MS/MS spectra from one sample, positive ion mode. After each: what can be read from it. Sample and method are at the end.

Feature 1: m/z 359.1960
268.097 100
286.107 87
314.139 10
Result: Best ion formula, uncertain: C20H27N2O4+. Much of the strong signal is not assigned to this ion. It comes off at 9.6 min.

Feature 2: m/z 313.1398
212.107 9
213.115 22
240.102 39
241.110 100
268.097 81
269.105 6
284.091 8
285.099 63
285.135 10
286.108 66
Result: Reads as metal adduct ion. It comes off at 9.6 min.

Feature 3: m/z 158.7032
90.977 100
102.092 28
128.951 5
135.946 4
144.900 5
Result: Reads as inorganic or metal-containing ion. It comes off at 9.5 min.

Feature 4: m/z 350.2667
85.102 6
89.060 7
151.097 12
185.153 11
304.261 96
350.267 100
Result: Best ion formula, uncertain: C19H37NNaO3+. Another ion of the same compound would help confirm this. It comes off at 10.8 min.
Peaks: m/z 85.102 C6H13+; m/z 185.153 C11H21O2+; m/z 304.261 C18H35NNaO+; m/z 350.267 C19H37NNaO3+ precursor

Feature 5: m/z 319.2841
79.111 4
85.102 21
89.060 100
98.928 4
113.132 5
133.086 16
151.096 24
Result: [M+H]+ of C18H38O4; probably Triethylene Glycol Monododecyl Ether, CCCCCCCCCCCCOCCOCCOCCO or a near isomer. Likely class: Organooxygen compounds. It comes off at 10.9 min.
Ranked candidates for C18H38O4 [M+H]+: Triethylene Glycol Monododecyl Ether, CCCCCCCCCCCCOCCOCCOCCO: 79%; something else: 21%
Peaks: m/z 85.102 C6H13+; m/z 151.096 C6H15O4+

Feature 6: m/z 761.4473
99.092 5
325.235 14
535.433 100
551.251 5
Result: Probably SQDG 28:0, C37H70O12S, as [M+Na]+. It comes off at 12.3 min.
Peaks: m/z 325.235 C17H34NaO4+; m/z 551.251 C23H44NaO11S+

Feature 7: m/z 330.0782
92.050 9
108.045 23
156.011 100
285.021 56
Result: Losses from the precursor: C2H7N to 285.021. No confident formula. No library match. It comes off at 4.9 min.

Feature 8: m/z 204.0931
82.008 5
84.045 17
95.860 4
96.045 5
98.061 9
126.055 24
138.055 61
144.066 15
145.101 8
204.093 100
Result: No confident formula. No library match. It comes off at 7.5 min.

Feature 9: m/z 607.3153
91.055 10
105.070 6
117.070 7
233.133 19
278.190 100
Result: No confident formula. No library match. It comes off at 7.5 min.

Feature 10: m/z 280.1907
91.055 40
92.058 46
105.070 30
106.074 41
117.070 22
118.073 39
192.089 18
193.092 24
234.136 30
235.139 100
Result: No confident formula. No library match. It comes off at 7.4 min.

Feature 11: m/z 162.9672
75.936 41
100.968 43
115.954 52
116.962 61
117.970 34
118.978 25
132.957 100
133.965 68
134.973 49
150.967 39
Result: Reads as inorganic or metal-containing ion. It comes off at 0.6 min.

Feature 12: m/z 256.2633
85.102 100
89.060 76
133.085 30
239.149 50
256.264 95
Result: Ion formula C16H34NO+; adduct and structure open. This scan alone may not settle the call. It comes off at 10.8 min.

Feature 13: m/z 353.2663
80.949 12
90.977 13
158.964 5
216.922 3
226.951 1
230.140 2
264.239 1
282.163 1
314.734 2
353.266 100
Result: Ion formula C19H38NaO4+; adduct and structure open. Another ion of the same compound would help confirm this. It comes off at 10.7 min.

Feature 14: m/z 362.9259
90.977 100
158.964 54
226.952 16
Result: Probably not a sample metabolite as such: salt cluster ion, C5H5O10Na6+. It comes off at 11.9 min.

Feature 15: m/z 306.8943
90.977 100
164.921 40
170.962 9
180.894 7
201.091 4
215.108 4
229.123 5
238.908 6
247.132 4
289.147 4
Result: Reads as inorganic or metal-containing ion. It comes off at 0.6 min.

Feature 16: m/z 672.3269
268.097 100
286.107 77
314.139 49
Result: Ranked ion formulas (unconfirmed): C29H56NO12P2+ (93% of fragment height). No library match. It comes off at 9.6 min.

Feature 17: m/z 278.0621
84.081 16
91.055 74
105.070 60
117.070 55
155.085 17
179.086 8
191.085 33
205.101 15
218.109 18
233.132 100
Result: No confident formula. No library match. It comes off at 7.5 min.

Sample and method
Instrument: Q Exactive
This injection: run type: pooled QC
Dataset: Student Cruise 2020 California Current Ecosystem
Tags: DOM, Ocean, CCE
